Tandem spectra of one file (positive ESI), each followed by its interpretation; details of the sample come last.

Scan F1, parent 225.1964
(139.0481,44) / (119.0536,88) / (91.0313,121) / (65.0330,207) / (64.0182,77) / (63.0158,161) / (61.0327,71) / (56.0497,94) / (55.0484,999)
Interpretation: Tentative composition C13H25N2O+. A better scan would help confirm this. Some main peaks are unassigned, so the spectrum may be mixed. Elutes at 119 s.

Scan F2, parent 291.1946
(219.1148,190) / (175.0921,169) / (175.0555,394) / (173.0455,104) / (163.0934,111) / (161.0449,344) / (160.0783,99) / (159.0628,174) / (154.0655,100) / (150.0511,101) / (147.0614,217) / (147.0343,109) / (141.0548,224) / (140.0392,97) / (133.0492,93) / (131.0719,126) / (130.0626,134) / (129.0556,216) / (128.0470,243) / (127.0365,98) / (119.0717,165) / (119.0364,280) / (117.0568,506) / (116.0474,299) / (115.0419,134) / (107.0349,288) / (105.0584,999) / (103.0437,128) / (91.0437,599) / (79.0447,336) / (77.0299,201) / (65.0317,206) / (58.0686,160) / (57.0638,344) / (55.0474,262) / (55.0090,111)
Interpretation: Tentative composition C18H27O3+. A better scan would help confirm this. Some main peaks are unassigned, so the spectrum may be mixed. Elutes at 138 s.

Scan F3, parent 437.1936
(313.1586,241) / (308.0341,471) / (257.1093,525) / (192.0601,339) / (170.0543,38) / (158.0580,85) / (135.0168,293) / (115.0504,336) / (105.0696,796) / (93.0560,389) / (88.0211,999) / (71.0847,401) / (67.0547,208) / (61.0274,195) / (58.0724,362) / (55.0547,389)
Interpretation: Tentative composition C24H30NaO6+. A better scan would help confirm this. Elutes at 136 s.

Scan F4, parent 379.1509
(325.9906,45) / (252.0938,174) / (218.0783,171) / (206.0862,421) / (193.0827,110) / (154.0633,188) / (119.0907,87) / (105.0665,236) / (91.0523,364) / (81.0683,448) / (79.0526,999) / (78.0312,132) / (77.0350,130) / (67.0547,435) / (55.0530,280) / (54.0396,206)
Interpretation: Fragments with one fitting formula: 67.0547 C5H7+, 55.0530 C4H7+. Elutes at 133 s.

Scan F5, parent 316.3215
(224.0671,206) / (210.0855,130) / (196.0201,71) / (144.0760,133) / (131.0708,195) / (117.0573,33) / (103.0519,110) / (88.0756,103) [C4H10NO+] / (74.0597,62) [C3H8NO+] / (70.0648,859) [C4H8N+] / (68.0506,54) [C4H6N+] / (65.0361,109) / (57.0691,999) [C4H9+] / (56.0479,162) [C3H6N+] / (55.0535,462) [C4H7+]
Interpretation: Tentatively 2-[2-hydroxyethyl(pentadecyl)amino]ethanol, CCCCCCCCCCCCCCCN(CCO)CCO or a related isomer (C19H41NO2, [M+H]+). Elutes at 133 s.
Possible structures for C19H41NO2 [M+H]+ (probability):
- 0.53 2-[2-hydroxyethyl(pentadecyl)amino]ethanol, CCCCCCCCCCCCCCCN(CCO)CCO
- 0.47 something else

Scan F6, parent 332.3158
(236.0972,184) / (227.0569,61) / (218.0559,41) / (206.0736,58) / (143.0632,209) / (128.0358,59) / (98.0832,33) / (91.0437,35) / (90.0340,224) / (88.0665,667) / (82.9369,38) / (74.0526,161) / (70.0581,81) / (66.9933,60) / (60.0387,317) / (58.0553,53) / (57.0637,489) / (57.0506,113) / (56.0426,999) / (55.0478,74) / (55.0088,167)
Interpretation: The ion is C19H42NO3+. A better scan would help confirm this. Some main peaks are unassigned, so the spectrum may be mixed. Elutes at 139 s.

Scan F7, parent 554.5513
(423.8778,33) / (311.2839,25) / (305.1588,48) / (293.1675,22) / (288.2947,41) / (195.1110,21) / (184.1104,40) / (169.0772,29) / (164.0210,31) / (140.0617,37) / (109.0985,22) / (106.0847,68) / (105.0672,23) / (102.0911,69) / (99.0769,22) / (97.0636,22) / (95.0852,32) / (92.0487,53) / (88.0754,639) / (85.1019,82) [C6H13+] / (84.0813,57) / (83.0852,49) [C6H11+] / (81.0710,40) / (79.0533,63) [C6H7+] / (73.0258,31) / (72.0869,86) / (71.0850,264) [C5H11+] / (71.0682,36) / (70.0647,351) / (69.0697,71) [C5H9+] / (59.0484,64) [C3H7O+] / (58.0729,105) / (58.0639,77) / (57.0695,999) [C4H9+] / (57.0307,48) / (55.0533,329) [C4H7+]
Interpretation: Tentative composition C35H72NO3+. Elutes at 134 s.

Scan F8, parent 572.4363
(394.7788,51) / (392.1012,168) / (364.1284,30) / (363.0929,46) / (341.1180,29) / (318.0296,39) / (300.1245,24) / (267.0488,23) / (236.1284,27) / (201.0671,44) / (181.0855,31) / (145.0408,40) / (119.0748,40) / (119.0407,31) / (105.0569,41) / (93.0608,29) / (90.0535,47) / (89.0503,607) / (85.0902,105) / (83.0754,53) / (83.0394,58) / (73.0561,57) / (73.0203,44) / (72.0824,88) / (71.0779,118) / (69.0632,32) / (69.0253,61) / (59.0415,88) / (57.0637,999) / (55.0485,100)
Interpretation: The ion is C28H62NO10+. A better scan would help confirm this. Some main peaks are unassigned, so the spectrum may be mixed. Elutes at 138 s.

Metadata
Organism or sample type: Antarctic bacteria
Acquired on: Agilent QTOF
Medium: ISP2
Data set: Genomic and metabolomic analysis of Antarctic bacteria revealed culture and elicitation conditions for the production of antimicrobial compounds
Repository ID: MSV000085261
